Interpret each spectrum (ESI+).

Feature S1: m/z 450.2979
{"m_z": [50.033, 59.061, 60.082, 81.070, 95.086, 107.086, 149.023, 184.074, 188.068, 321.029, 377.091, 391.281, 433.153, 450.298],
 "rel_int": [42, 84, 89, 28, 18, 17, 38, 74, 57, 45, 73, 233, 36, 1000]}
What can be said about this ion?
Fragments with one fitting formula: 107.086 C8H11+, 95.086 C7H11+, 81.070 C6H9+. RT = 4.8 min

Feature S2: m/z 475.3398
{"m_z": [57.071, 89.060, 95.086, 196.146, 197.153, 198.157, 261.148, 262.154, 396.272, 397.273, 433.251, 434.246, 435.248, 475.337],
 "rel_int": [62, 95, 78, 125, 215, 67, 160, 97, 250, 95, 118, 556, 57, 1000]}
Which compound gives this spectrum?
Fragments with one fitting formula: 89.060 C4H9O2+, 57.071 C4H9+. RT = 4.8 min

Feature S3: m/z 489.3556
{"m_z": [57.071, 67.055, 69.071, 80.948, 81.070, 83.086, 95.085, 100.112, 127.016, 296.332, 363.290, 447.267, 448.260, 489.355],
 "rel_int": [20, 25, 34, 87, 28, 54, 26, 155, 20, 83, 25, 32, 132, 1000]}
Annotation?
Best ion formula, uncertain: C28H50NaO5+. Another ion of the same compound would help confirm this. RT = 4.8 min

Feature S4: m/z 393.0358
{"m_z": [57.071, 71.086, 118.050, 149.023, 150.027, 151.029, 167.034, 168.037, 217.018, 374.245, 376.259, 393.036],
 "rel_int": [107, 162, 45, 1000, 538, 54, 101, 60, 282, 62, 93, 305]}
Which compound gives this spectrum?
Fragments with one fitting formula: 149.023 C8H5O3+, 71.086 C5H11+. RT = 4.9 min

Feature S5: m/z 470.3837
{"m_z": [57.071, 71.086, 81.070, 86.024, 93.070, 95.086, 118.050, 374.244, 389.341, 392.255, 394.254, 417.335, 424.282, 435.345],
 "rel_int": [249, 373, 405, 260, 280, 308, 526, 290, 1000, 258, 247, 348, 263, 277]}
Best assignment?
Best ion formula, uncertain: C27H52NO5+. RT = 4.9 min

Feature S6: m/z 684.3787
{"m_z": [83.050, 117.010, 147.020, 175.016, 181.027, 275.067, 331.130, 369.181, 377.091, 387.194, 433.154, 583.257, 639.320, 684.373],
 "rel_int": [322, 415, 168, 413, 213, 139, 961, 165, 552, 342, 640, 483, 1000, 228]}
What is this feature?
Fragments with one fitting formula: 83.050 C5H7O+. RT = 4.9 min

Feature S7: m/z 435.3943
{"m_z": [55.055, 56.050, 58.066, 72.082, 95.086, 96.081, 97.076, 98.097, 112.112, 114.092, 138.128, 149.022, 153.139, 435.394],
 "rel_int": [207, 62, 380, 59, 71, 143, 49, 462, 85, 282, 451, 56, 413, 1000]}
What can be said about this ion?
Candidate ion formulas, none certain: C27H51N2O2+ (score 0.57, explains 67%). Top candidate: [M+H]+ of C27H50N2O2. Fragments with one fitting formula: 153.139 C9H17N2+, 138.128 C9H16N+, 98.097 C6H12N+. RT = 4.9 min

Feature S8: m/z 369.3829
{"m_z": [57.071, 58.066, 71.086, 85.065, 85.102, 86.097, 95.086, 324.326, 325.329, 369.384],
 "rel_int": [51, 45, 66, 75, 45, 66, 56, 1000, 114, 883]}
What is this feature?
Main product ions: 86.097 C5H12N+, 85.065 C5H9O+, 71.086 C5H11+. Ion formula C23H49N2O+; adduct and structure open. RT = 5.0 min

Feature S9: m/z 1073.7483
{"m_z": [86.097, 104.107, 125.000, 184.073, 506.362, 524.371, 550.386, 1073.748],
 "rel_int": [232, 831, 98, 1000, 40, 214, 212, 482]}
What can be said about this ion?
Fragments with one fitting formula: 104.107 C5H14NO+, 86.097 C5H12N+. RT = 5.1 min

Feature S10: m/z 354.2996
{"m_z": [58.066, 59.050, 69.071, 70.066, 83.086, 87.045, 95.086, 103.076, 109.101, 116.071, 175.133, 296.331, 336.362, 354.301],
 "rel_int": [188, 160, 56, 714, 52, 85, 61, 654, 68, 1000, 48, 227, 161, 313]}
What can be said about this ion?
[M+H]+ of C21H39NO3; probably N-Palmitoyl proline, CCCCCCCCCCCCCCCC(=O)N1CCCC1C(=O)O or a near isomer. RT = 5.1 min.
Chance of each structure for C21H39NO3 [M+H]+: N-Palmitoyl proline, CCCCCCCCCCCCCCCC(=O)N1CCCC1C(=O)O: 0.78; none of these: 0.22

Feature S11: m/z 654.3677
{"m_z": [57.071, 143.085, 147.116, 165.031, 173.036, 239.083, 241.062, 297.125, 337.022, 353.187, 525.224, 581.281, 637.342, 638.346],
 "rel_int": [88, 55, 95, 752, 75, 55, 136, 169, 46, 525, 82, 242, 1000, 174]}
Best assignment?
Neutral losses: NH3 to 637.342. Fragments with one fitting formula: 143.085 C11H11+, 57.071 C4H9+. RT = 5.2 min

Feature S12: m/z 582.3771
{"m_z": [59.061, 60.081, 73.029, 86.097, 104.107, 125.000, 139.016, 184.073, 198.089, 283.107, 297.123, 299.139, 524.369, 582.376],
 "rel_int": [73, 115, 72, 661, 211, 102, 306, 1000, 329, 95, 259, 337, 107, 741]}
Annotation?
Best ion formula, uncertain: C28H57NO9P+. RT = 5.2 min

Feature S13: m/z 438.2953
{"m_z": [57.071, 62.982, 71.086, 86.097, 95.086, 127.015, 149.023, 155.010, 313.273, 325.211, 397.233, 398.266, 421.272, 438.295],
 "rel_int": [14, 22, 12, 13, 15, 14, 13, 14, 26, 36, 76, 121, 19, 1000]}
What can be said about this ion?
Fragments with one fitting formula: 149.023 C8H5O3+, 95.086 C7H11+, 86.097 C5H12N+. RT = 5.2 min

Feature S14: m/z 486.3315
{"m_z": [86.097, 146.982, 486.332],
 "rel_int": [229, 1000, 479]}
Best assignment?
Ion C24H50NNaO5P+, likely [M+Na]+ of C24H50NO5P; structure open. RT = 5.2 min

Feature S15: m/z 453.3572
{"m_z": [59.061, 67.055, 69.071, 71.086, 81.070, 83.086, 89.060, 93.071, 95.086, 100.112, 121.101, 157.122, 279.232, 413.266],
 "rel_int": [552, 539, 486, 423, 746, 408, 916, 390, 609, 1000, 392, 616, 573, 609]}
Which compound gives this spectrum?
Best ion formula, uncertain: C27H49O5+. RT = 5.2 min

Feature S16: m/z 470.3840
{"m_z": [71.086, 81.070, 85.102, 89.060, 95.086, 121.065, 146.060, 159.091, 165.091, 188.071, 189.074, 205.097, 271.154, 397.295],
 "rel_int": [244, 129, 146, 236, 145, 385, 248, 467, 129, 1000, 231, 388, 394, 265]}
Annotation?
Ion formula C27H52NO5+; adduct and structure open. A better scan would help confirm this. RT = 5.3 min

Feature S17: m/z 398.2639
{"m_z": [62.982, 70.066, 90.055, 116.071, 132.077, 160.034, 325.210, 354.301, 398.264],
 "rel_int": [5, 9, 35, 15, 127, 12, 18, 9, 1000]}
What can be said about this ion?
Candidate ion formulas, none certain: C20H36N3O5+ (score 0.16, explains 65%). Fragments with one fitting formula: 116.071 C5H10NO2+, 90.055 C3H8NO2+, 70.066 C4H8N+. RT = 5.3 min

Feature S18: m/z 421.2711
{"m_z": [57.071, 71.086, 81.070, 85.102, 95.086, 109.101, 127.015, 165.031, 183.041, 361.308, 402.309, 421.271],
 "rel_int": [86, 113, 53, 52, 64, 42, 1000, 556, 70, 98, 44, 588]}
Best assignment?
Best ion formula, uncertain: C21H42O6P+. Another ion of the same compound would help confirm this. RT = 5.3 min

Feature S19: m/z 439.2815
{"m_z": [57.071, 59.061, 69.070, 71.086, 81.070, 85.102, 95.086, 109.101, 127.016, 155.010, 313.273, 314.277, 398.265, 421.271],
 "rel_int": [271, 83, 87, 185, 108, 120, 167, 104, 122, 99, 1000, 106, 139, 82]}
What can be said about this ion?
Fragments: 127.016 C2H8O4P+, 95.086 C7H11+, 85.102 C6H13+, 81.070 C6H9+, 71.086 C5H11+, 57.071 C4H9+. Ion C21H44O7P+, likely [M+H]+ of C21H43O7P; structure open. RT = 5.3 min

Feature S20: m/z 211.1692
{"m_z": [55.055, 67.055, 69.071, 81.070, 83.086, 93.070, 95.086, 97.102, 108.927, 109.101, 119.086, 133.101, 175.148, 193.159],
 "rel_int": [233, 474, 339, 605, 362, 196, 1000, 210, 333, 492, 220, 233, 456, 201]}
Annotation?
Fragment formulas: 109.101 C8H13+, 95.086 C7H11+, 81.070 C6H9+. Probably FA 13:1;O, C13H24O3, as [M+H-H2O]+. RT = 5.4 min

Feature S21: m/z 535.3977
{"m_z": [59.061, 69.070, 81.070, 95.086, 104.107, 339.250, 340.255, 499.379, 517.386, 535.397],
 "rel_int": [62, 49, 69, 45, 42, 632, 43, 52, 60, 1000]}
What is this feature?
Fragments with one fitting formula: 95.086 C7H11+, 81.070 C6H9+, 69.070 C5H9+. RT = 5.4 min

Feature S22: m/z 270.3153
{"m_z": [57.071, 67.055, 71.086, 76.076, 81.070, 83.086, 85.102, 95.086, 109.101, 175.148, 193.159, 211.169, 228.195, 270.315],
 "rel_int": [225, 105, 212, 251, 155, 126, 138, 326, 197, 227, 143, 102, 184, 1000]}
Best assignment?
Assigned ions: 85.102 C6H13+, 71.086 C5H11+, 57.071 C4H9+. Ion formula C18H40N+; adduct and structure open. RT = 5.4 min

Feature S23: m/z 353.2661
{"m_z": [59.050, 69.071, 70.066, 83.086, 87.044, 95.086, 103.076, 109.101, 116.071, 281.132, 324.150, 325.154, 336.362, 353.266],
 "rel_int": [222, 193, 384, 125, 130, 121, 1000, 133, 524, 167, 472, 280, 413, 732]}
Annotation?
Fragments with one fitting formula: 116.071 C5H10NO2+, 103.076 C5H11O2+, 70.066 C4H8N+. RT = 5.4 min

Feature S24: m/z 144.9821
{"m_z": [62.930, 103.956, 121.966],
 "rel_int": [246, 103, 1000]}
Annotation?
Reads as inorganic or metal-containing ion. RT = 5.5 min

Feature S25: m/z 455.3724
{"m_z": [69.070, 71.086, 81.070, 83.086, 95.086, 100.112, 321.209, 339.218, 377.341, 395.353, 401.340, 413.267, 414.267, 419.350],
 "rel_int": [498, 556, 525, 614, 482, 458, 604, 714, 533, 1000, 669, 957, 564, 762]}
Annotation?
Neutral losses: C2H4O2 to 395.353. Fragments with one fitting formula: 83.086 C6H11+, 81.070 C6H9+, 71.086 C5H11+. RT = 5.5 min

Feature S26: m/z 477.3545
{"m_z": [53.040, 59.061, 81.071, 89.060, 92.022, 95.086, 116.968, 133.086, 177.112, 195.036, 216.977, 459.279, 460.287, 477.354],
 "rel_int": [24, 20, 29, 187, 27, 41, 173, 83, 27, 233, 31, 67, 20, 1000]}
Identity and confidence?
Fragments with one fitting formula: 133.086 C6H13O3+, 95.086 C7H11+, 89.060 C4H9O2+. RT = 5.5 min

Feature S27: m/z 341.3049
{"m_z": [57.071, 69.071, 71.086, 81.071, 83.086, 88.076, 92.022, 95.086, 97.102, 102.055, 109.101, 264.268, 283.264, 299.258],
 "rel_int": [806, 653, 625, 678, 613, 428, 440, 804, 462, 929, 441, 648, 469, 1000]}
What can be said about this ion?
Neutral losses: C3H6 to 299.258. Fragments with one fitting formula: 102.055 C4H8NO2+, 95.086 C7H11+, 81.071 C6H9+. RT = 5.6 min

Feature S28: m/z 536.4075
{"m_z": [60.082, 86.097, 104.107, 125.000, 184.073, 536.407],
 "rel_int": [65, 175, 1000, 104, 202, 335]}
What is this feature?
Fragments: 184.073 C5H15NO4P+, 125.000 C2H6O4P+, 104.107 C5H14NO+, 86.097 C5H12N+, 60.082 C3H10N+. Probably LPC O-20:1, C28H58NO6P, as [M+H]+. RT = 5.7 min

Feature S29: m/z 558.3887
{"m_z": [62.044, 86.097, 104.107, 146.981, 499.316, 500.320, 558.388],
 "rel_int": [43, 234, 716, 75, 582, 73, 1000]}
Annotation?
Ion C28H58NNaO6P+, likely [M+Na]+ of C28H58NO6P; structure open. Likely class: Glycerophospholipids. RT = 5.7 min

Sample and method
Species: Homo sapiens
Instrument: Q-Exactive MS
Study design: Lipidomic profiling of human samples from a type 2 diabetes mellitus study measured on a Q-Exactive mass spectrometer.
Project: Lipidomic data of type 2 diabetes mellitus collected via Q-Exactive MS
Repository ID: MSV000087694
